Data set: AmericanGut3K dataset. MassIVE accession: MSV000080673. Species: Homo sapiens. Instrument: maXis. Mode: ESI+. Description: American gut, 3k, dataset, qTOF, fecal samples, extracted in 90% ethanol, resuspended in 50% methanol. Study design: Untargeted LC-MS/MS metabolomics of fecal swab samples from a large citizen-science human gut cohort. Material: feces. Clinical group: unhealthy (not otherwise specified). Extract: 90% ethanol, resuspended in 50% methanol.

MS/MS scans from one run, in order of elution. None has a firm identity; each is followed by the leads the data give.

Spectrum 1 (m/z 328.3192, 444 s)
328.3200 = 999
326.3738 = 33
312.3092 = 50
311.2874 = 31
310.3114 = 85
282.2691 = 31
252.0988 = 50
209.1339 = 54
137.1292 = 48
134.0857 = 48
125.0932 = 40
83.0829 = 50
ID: Best ion formula, uncertain: C20H42NO2+.

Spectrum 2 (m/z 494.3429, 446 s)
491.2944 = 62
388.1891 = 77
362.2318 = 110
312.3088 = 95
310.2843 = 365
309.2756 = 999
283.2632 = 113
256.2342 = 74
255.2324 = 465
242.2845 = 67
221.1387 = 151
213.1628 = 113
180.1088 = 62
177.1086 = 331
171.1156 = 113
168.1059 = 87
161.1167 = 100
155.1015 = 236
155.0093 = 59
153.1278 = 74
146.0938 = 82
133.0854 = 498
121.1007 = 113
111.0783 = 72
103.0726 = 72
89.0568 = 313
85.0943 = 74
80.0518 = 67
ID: Low-mass fragments fit 171.1156 C13H15+, 161.1167 C8H17O3+, 133.0854 C6H13O3+, 121.1007 C9H13+.

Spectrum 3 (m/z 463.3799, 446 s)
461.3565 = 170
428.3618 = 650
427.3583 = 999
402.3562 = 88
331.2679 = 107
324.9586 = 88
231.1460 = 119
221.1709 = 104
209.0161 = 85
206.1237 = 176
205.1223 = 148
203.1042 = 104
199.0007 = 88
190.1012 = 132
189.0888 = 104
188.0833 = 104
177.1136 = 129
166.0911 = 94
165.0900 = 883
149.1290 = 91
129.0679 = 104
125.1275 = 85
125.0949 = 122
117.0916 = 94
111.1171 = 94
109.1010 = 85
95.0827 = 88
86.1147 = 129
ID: Losses from the precursor: 2 H2O to 427.3583. Composition C29H51O4+; not identified further. A better scan would help confirm this.

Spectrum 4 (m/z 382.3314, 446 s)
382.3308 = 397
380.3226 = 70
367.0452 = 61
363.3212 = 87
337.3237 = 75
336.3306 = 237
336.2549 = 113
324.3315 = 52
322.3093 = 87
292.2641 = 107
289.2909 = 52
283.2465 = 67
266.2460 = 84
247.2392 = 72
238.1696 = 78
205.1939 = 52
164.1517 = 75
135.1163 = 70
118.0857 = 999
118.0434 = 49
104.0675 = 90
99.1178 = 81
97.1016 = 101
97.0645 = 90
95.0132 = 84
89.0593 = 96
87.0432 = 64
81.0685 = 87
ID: Ion C23H44NO3+, likely [M+H]+ of C23H43NO3; structure open. Likely class: Carboxylic acids and derivatives.

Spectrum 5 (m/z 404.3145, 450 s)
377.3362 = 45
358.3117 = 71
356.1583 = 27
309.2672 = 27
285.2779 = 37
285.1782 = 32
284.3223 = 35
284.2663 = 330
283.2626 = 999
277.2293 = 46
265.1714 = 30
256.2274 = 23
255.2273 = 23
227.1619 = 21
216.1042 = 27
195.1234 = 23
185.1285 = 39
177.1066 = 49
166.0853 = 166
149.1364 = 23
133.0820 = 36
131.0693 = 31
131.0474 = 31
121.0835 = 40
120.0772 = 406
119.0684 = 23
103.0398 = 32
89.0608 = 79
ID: [M+H]+ of C25H41NO3; a weak lead is Phe-C16:0, CCCCCCCCCCCCCCCC(=O)NC(Cc1ccccc1)C(=O)O or something close to it. A better scan would help confirm this.
Ranked candidates for C25H41NO3 [M+H]+: 35% Phe-C16:0, CCCCCCCCCCCCCCCC(=O)NC(Cc1ccccc1)C(=O)O; 65% not listed

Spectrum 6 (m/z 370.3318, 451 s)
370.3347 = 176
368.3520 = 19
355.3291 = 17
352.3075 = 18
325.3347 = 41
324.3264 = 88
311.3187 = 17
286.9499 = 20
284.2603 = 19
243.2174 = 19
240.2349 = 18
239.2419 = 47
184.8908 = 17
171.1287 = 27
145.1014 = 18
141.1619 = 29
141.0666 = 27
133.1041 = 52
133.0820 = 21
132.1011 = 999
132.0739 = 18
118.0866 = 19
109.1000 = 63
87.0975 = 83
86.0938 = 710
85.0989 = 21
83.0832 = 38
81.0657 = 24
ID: Composition C22H44NO3+; not identified further. A better scan would help confirm this.

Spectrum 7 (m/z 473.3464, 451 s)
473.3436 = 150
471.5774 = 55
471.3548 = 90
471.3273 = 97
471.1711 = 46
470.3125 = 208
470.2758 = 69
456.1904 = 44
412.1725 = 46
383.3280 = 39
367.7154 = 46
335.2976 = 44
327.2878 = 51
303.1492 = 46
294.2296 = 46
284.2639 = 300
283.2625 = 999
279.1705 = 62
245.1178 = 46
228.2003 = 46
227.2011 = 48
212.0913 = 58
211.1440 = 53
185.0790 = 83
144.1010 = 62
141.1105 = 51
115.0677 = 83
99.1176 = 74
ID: Best ion formula, uncertain: C26H49O7+. A better scan would help confirm this.
Ranked candidates for C26H48O7 [M+H]+: 6% 6-[2-(2-hexadecanoyloxyethoxy)ethoxy]-6-oxohexanoic acid, CCCCCCCCCCCCCCCC(=O)OCCOCCOC(=O)CCCCC(=O)O (in silico); 4% bkos#36, CC1OC(OCCCCCCCCCCCCCCCCCC(=O)CC(=O)O)C(O)CC1O; 90% not listed

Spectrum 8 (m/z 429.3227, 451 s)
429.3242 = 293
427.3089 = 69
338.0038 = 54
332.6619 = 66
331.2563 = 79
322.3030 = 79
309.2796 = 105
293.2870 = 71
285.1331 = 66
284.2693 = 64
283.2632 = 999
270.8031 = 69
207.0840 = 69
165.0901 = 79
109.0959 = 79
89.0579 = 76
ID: Losses from the precursor: C6H10O4 to 283.2632. Best ion formula, uncertain: C24H45O6+. A better scan would help confirm this.

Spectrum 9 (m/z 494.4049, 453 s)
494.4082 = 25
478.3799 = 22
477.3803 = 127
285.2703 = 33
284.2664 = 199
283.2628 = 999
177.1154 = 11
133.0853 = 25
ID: Best ion formula, uncertain: C26H56NO7+. This ion alone may not settle the call. Some main peaks are unassigned, so the spectrum may be mixed.

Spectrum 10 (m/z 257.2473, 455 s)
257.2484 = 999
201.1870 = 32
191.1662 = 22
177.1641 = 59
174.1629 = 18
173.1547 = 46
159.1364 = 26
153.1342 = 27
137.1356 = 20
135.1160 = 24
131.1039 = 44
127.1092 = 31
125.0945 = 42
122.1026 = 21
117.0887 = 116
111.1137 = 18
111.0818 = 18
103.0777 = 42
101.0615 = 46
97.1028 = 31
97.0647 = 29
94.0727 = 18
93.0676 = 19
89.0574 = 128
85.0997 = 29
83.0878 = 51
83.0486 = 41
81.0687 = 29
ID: Not annotated.

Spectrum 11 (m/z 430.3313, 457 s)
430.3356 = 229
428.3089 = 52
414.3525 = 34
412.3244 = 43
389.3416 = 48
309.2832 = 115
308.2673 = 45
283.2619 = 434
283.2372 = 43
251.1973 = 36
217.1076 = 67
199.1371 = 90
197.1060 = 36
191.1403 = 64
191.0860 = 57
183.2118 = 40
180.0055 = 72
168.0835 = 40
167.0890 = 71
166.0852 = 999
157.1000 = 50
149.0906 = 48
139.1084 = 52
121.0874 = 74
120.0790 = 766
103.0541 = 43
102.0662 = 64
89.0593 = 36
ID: Composition C27H44NO3+; not identified further. A better scan would help confirm this.

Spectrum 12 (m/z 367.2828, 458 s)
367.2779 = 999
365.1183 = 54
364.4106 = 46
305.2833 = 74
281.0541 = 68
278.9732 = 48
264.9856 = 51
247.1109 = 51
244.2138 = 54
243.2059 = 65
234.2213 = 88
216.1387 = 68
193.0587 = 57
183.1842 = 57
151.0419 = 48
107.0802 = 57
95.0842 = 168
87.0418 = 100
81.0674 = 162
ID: Best ion formula, uncertain: C20H40NaO4+. A better scan would help confirm this.

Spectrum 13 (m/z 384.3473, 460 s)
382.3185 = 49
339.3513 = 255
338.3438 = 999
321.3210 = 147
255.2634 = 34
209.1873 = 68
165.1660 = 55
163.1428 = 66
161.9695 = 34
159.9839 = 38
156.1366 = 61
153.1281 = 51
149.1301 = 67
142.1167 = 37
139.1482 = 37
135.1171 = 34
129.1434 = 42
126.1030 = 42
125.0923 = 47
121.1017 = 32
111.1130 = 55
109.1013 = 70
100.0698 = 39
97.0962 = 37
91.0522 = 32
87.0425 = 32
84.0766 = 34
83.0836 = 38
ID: Peaks explained: 156.1366 C9H18NO+, 109.1013 C8H13+. Composition C23H46NO3+; not identified further.

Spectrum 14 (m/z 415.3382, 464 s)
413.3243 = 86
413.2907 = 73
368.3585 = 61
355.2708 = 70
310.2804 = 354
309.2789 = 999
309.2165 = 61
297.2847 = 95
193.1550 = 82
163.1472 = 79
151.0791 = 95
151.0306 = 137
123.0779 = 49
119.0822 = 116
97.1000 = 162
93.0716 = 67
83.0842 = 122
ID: Low-mass fragments fit 163.1472 C12H19+, 97.1000 C7H13+.

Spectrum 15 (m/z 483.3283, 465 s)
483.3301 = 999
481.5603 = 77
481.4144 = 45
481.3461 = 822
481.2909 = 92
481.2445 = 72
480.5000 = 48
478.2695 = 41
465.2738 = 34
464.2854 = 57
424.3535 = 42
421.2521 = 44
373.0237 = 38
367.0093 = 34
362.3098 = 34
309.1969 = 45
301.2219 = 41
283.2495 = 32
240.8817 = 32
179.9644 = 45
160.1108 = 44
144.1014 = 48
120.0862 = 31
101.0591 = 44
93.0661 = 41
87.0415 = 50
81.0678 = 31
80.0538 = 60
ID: Low-mass fragments fit 160.1108 C11H14N+, 144.1014 C7H14NO2+.

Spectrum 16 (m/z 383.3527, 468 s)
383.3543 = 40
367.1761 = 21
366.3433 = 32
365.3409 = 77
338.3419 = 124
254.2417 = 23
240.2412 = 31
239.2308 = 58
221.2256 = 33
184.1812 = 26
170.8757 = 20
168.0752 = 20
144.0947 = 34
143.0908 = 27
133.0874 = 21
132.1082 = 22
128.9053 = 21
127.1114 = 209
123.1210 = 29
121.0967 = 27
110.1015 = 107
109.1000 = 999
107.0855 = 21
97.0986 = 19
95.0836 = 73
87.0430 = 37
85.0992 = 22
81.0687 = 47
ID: Main product ions: 365.3409 C24H45O2+, 127.1114 C8H15O+, 109.1000 C8H13+. Ion C24H47O3+, likely [M+H]+ of C24H46O3; structure open.

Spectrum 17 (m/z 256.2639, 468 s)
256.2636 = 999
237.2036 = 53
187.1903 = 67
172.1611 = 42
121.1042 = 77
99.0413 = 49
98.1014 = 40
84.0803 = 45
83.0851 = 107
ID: Best ion formula, uncertain: C16H34NO+.

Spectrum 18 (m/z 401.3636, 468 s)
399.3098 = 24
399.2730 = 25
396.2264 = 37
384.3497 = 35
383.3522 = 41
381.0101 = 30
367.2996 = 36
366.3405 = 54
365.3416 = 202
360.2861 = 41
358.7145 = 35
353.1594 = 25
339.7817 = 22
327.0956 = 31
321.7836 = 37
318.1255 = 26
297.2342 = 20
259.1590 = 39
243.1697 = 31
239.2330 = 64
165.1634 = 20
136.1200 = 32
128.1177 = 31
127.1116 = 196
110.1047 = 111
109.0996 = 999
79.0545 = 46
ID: Losses from the precursor: 2 H2O to 365.3416. Best ion formula, uncertain: C24H49O4+. This ion alone may not settle the call. Some main peaks are unassigned, so the spectrum may be mixed.

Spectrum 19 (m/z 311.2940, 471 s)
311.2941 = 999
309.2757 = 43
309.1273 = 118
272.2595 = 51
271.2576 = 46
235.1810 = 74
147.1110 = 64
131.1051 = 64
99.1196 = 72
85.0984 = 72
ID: Ion C20H39O2+, likely [M+H]+ of C20H38O2; structure open.
